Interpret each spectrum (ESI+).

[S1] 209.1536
69.0344 41 C4H5O+
71.0500 35 C4H7O+
79.0219 5
81.0706 14 C6H9+
83.0498 24 C5H7O+
85.0655 4 C5H9O+
93.0704 22 C7H9+
99.0446 66 C5H7O2+
99.0809 22 C6H11O+
105.0704 12 C8H9+
107.0861 18 C8H11+
109.0650 9 C7H9O+
109.1013 14 C8H13+
111.0807 14 C7H11O+
119.0861 5 C9H11+
121.1015 13 C9H13+
123.0807 32 C8H11O+
125.0963 100 C8H13O+
127.0756 13 C7H11O2+
131.0860 5 C10H11+
133.1012 29 C10H13+
134.9197 14
135.0804 12 C9H11O+
149.0955 7
149.1325 5 C11H17+
151.1119 27 C10H15O+
153.0910 35 C9H13O2+
163.1485 4 C12H19+
167.9171 5
167.9546 17
173.1325 9 C13H17+
185.9278 13
185.9648 23
191.1431 11 C13H19O+
203.9389 28
209.1536 15 C13H21O2+ precursor
Ion C13H21O2+, likely [M+H]+ of C13H20O2; structure open. Eluted at 1.4 min.
Structure candidates for C13H20O2 [M+H]+, most likely first: 0.11 CC(=O)C=CC12OC1(C)CCCC2(C)C; 0.09 3,5,5-trimethyl-4-(3-oxobutyl)cyclohex-2-en-1-one, CC(=O)CCC1C(C)=CC(=O)CC1(C)C; 0.80 something else

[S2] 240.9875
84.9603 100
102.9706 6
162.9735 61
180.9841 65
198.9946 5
Likely inorganic or metal-containing ion. Eluted at 1.5 min.

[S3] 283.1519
80.0241 9
99.0441 2 C5H7O2+
108.0550 7
111.0425 1 C4H8NaO2+
123.0419 32 C5H8NaO2+
123.0803 1 C8H11O+
125.0573 13 C5H10NaO2+
126.0652 20
139.0734 4 C6H12NaO2+
153.0888 12 C7H14NaO2+
179.1043 4 C9H16NaO2+
195.0994 4 C9H16NaO3+
196.1069 22
225.1096 9 C10H18NaO4+
247.1313 2
265.1415 9 C13H22NaO4+
283.1516 100 C13H24NaO5+ precursor
The ion is C13H24NaO5+. A better scan would help confirm this. Eluted at 1.4 min.

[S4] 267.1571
63.0577 1
99.0445 2 C5H7O2+
107.0858 2 C8H11+
111.9697 1
119.0861 1 C9H11+
135.0805 2 C9H11O+
139.0748 1 C8H11O2+
145.1008 2 C11H13+
149.0968 1 C10H13O+
154.0516 1
161.1331 2 C12H17+
171.1172 2 C13H15+
173.0963 1
185.1330 2
189.1264 2 C11H18NaO+
191.1074 2
203.1427 4
221.1531 6
231.1379 5
249.1471 10 C13H22NaO3+
267.1566 100 C13H24NaO4+ precursor
Ion formula probably C13H24NaO4+. The call may need more than this one scan. Eluted at 1.4 min.
Structure candidates for C13H24O4 [M+Na]+, most likely first: 0.16 Brassylic acid, O=C(O)CCCCCCCCCCCC(=O)O; 0.84 something else

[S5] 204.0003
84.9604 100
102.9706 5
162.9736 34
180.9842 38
Likely inorganic or metal-containing ion. Eluted at 1.4 min.

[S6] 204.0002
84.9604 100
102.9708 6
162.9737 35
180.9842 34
Likely inorganic or metal-containing ion. Eluted at 1.5 min.

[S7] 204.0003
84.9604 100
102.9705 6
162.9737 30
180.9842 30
Likely inorganic or metal-containing ion. Eluted at 1.5 min.

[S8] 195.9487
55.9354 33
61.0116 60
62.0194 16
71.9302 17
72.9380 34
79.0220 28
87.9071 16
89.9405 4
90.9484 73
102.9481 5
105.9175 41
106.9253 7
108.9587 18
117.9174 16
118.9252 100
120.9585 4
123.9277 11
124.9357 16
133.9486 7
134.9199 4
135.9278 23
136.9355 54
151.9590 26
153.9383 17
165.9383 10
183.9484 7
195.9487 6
Likely inorganic or metal-containing ion. Eluted at 1.4 min.

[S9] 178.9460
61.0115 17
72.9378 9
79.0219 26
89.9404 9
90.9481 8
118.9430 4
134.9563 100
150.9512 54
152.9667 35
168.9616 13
Likely inorganic or metal-containing ion. Eluted at 1.4 min.

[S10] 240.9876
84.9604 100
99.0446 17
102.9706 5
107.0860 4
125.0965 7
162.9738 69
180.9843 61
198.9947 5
Likely inorganic or metal-containing ion. Eluted at 1.5 min.

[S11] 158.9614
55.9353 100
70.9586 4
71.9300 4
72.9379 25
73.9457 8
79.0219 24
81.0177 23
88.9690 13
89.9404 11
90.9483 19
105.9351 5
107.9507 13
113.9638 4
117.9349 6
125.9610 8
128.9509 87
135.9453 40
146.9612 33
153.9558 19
Likely inorganic or metal-containing ion. Eluted at 1.4 min.

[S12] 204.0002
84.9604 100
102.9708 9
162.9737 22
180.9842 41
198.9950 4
Likely inorganic or metal-containing ion. Eluted at 1.4 min.

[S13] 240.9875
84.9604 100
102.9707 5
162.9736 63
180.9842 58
Likely inorganic or metal-containing ion. Eluted at 1.4 min.

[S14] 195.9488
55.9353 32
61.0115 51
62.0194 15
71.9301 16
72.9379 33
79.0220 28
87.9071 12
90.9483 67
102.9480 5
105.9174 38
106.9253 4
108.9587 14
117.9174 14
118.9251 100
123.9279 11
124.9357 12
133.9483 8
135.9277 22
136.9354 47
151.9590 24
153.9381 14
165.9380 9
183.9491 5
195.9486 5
Likely inorganic or metal-containing ion. Eluted at 1.4 min.

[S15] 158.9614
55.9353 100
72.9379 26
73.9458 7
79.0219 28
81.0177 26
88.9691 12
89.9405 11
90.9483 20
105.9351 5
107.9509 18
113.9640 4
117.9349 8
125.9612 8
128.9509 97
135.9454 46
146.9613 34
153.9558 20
Likely inorganic or metal-containing ion. Eluted at 1.4 min.

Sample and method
Organism: Croton thorelii
Mass spectrometer: Q Exactive
This injection: method: Q Exactive, reverse phase C18, ESI positive; material: leaves; extract: ethyl acetate (100%)
Title: sdiv ecometabolomics toydataset
Accession: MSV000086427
